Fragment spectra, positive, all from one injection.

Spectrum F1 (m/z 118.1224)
44.0499, 25 C2H6N+ (C4H10O lost) / 45.0341, 16 C2H5O+ (C4H11N lost) / 46.0649, 2 / 58.0655, 75 C3H8N+ (C3H8O lost) / 59.0734, 100 / 72.0808, 23 C4H10N+ (C2H6O lost) / 74.0962, 7 C4H12N+ (C2H4O lost) / 86.0953, 2 / 100.1118, 13 C6H14N+ (H2O lost) / 118.1210, 7
What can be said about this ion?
[M+H]+ of C6H15NO, probably N,N-Diethylethanolamine, CCN(CC)CCO. Class: Organonitrogen compounds. Confidence 0.80.
Candidates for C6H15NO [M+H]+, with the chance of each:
N,N-Diethylethanolamine, CCN(CC)CCO: 0.80
none of these: 0.20

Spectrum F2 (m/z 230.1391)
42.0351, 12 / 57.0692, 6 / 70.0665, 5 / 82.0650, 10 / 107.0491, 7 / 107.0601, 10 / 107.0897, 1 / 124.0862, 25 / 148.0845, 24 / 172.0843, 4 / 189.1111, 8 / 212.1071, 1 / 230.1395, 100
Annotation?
Ion formula probably C12H16N5+. The call may need more than this one scan.

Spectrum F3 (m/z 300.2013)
45.0341, 76 C2H5O+ / 89.0593, 100 C4H9O2+ (*CCOCCO) / 115.0552, 11 / 131.0695, 8 C6H11O3+ (C6H19NO4 lost) / 133.0828, 19 / 220.1640, 5 / 282.2755, 9 / 283.1672, 8
What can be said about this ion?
[M+NH4]+ of C12H26O7, probably Hexaethylene glycol, OCCOCCOCCOCCOCCOCCO. Confidence 0.90.
Candidates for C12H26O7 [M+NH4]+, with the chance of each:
Hexaethylene glycol, OCCOCCOCCOCCOCCOCCO: 0.90
none of these: 0.10

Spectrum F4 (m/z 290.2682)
56.0495, 30 C3H6N+ / 57.0699, 21 C4H9+ / 58.0646, 34 C3H8N+ / 85.0979, 15 / 86.0600, 17 C4H8NO+ / 88.0747, 26 C4H10NO+ / 104.0691, 30 / 118.0863, 24 C5H12NO2+ (C11H24O lost) / 122.0771, 23 / 172.9499, 6 / 190.1296, 2 / 232.0867, 4 / 242.2471, 58 C15H32NO+ (CH4O2 lost) / 290.2666, 100 C16H36NO3+ precursor
Annotation?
Tentatively N,N-bis(2-hydroxyethyl)dodecan-1-amine oxide, CCCCCCCCCCCC[N+]([O-])(CCO)CCO or a related isomer (C16H35NO3, [M+H]+). Confidence 0.65.
Candidates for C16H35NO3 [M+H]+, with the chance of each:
N,N-bis(2-hydroxyethyl)dodecan-1-amine oxide, CCCCCCCCCCCC[N+]([O-])(CCO)CCO: 0.65
none of these: 0.35

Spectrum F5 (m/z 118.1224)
44.0502, 30 C2H6N+ (C4H10O lost) / 45.0342, 17 C2H5O+ (C4H11N lost) / 46.0655, 3 / 58.0658, 86 C3H8N+ (C3H8O lost) / 59.0733, 100 / 72.0808, 22 C4H10N+ (C2H6O lost) / 74.0960, 4 C4H12N+ (C2H4O lost) / 100.1127, 17 C6H14N+ (H2O lost) / 118.1250, 5
Annotation?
[M+H]+ of C6H15NO, probably N,N-Diethylethanolamine, CCN(CC)CCO. Class: Organonitrogen compounds. Confidence 0.80.
Candidates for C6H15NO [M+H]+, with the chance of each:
N,N-Diethylethanolamine, CCN(CC)CCO: 0.80
none of these: 0.20

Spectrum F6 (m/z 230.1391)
42.0354, 3 / 43.0546, 9 C3H7+ (C9H9N5 lost) / 58.0659, 1 / 82.0636, 1 / 107.0581, 4 / 124.0863, 24 C6H10N3+ (C6H6N2 lost) / 124.1234, 1 / 148.0863, 31 C8H10N3+ (C4H6N2 lost) / 148.1330, 1 / 149.0799, 6 / 190.1169, 4 / 190.8440, 3 / 213.1150, 20 / 230.1399, 100 C12H16N5+ precursor
What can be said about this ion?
Ion formula C12H16N5+; adduct and structure open. A better scan would help confirm this. Confidence 0.92.

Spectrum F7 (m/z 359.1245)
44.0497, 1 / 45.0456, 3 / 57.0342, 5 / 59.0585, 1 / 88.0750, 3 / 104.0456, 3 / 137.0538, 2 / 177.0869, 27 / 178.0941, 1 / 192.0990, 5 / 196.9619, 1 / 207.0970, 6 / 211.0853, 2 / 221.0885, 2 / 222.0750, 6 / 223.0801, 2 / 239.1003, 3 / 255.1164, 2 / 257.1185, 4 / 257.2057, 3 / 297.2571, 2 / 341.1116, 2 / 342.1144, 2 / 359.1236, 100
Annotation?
By mass alone: 88.0750 C4H10NO+, 57.0342 C3H5O+.

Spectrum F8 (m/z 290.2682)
56.0490, 18 C3H6N+ / 58.0641, 20 C3H8N+ / 58.0742, 24 / 71.0866, 12 / 74.0591, 29 C3H8NO+ / 83.0851, 7 C6H11+ / 86.0590, 2 / 88.0749, 24 C4H10NO+ / 88.0968, 3 / 91.0546, 7 C7H7+ (C9H29NO3 lost) / 104.0706, 8 C4H10NO2+ (C12H26O lost) / 122.0769, 5 / 147.9352, 9 / 202.0948, 15 / 202.1578, 3 / 214.2139, 4 / 242.2471, 92 C15H32NO+ (CH4O2 lost) / 247.1369, 7 / 272.2578, 4 C16H34NO2+ (H2O lost) / 290.2695, 100 C16H36NO3+ precursor
Best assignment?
Tentatively N,N-bis(2-hydroxyethyl)dodecan-1-amine oxide, CCCCCCCCCCCC[N+]([O-])(CCO)CCO or a related isomer (C16H35NO3, [M+H]+). Confidence 0.59.
Candidates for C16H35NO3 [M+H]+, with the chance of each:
N,N-bis(2-hydroxyethyl)dodecan-1-amine oxide, CCCCCCCCCCCC[N+]([O-])(CCO)CCO: 0.59
none of these: 0.41

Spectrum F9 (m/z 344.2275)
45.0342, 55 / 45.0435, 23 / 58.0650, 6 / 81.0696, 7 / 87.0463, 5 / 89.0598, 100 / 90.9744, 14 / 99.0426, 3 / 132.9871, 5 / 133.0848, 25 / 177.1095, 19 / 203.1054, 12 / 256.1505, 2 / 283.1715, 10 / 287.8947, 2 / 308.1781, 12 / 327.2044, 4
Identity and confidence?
By mass alone: 89.0598 C4H9O2+, 81.0696 C6H9+, 58.0650 C3H8N+, 45.0342 C2H5O+. Commonly read as 89.0598 (polyethylene glycol unit), though other structures fit.

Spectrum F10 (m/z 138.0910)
41.0387, 4 C3H5+ (C5H7NO lost) / 42.0357, 8 / 43.0179, 7 C2H3O+ (C6H9N lost) / 43.0311, 1 / 77.0369, 5 / 80.0511, 10 / 82.0650, 10 C5H8N+ (C3H4O lost) / 94.0630, 25 / 95.0735, 6 / 108.0780, 3 / 110.0986, 9 / 120.0779, 6 / 121.0892, 45 C8H11N+• / 138.0916, 100 C8H12NO+ precursor
Annotation?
Ion formula C8H12NO+; adduct and structure open. A better scan would help confirm this. Confidence 0.97.
Candidates, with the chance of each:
2,4,6-Trimethylpyridine 1-oxide, Cc1cc(C)[n+]([O-])c(C)c1 as [M+H]+: 0.15
1-hydroxy-3,4,5-trimethylpyridin-1-ium, Cc1c[n+](O)cc(C)c1C as [M]+: 0.08
1-hydroxy-2,3,4-trimethylpyridin-1-ium, Cc1cc[n+](O)c(C)c1C as [M]+: 0.08
1-hydroxy-2,3,6-trimethylpyridin-1-ium, Cc1ccc(C)[n+](O)c1C as [M]+: 0.08
2,4,5-trimethyl-1-oxidopyridin-1-ium, Cc1cc(C)[n+]([O-])cc1C as [M+H]+: 0.04
none of these: 0.57

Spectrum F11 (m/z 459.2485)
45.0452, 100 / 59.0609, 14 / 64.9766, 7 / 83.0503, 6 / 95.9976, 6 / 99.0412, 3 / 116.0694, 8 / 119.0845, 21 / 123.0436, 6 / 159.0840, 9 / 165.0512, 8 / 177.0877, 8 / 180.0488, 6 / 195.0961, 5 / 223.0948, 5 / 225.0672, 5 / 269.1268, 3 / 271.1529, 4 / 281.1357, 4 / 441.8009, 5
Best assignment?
By mass alone: 116.0694 C5H10NO2+, 59.0609 C2H7N2+.

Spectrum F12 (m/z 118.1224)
44.0503, 42 C2H6N+ (C4H10O lost) / 45.0341, 13 C2H5O+ (C4H11N lost) / 58.0655, 100 C3H8N+ (C3H8O lost) / 59.0734, 98 / 72.0802, 22 C4H10N+ (C2H6O lost) / 74.0961, 3 / 86.0956, 4 / 100.1122, 28 C6H14N+ (H2O lost) / 118.1224, 14 C6H16NO+ precursor
What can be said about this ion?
[M+H]+ of C6H15NO, probably N,N-Diethylethanolamine, CCN(CC)CCO. Class: Organonitrogen compounds. Confidence 0.80.
Candidates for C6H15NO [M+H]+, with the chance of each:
N,N-Diethylethanolamine, CCN(CC)CCO: 0.80
none of these: 0.20

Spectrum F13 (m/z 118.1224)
44.0503, 26 C2H6N+ (C4H10O lost) / 45.0345, 12 C2H5O+ (C4H11N lost) / 58.0654, 64 C3H8N+ (C3H8O lost) / 59.0732, 100 / 70.0649, 4 C4H8N+ (C2H8O lost) / 72.0807, 23 C4H10N+ (C2H6O lost) / 74.0970, 9 C4H12N+ (C2H4O lost) / 100.1128, 16 C6H14N+ (H2O lost) / 118.1220, 7 C6H16NO+ precursor
Annotation?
[M+H]+ of C6H15NO, probably N,N-Diethylethanolamine, CCN(CC)CCO. Class: Organonitrogen compounds. Confidence 0.80.
Candidates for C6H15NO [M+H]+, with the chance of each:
N,N-Diethylethanolamine, CCN(CC)CCO: 0.80
none of these: 0.20

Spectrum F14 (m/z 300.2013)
45.0341, 58 C2H5O+ / 87.0439, 6 C4H7O2+ / 89.0603, 100 C4H9O2+ (*CCOCCO) / 133.0847, 22 C6H13O3+ (*CCOCCOCCO) / 137.0955, 24 C9H13O+ (C3H17NO6 lost) / 150.8642, 6 / 210.1887, 9 / 244.2571, 13
Annotation?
[M+NH4]+ of C12H26O7, probably Hexaethylene glycol, OCCOCCOCCOCCOCCOCCO. Confidence 0.88.
Candidates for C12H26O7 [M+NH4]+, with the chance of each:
Hexaethylene glycol, OCCOCCOCCOCCOCCOCCO: 0.88
none of these: 0.12

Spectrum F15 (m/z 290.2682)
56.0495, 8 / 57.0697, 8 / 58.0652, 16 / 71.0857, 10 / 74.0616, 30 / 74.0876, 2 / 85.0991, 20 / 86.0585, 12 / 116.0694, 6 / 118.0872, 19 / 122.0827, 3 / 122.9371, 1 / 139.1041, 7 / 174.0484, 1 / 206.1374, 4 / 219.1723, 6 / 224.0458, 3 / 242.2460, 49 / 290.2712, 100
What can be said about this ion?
By mass alone: 118.0872 C5H12NO2+, 71.0857 C5H11+, 58.0652 C3H8N+, 57.0697 C4H9+, 56.0495 C3H6N+.

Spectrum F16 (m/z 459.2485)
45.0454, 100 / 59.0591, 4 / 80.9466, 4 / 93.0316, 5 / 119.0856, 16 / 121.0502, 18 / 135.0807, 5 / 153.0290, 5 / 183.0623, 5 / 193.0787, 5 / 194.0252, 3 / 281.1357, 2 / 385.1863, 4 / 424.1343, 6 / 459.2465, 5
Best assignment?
By mass alone: 135.0807 C9H11O+, 119.0856 C9H11+.

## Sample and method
Source: Homo sapiens
MS platform: 6545 Q-TOF LC/MS
Study: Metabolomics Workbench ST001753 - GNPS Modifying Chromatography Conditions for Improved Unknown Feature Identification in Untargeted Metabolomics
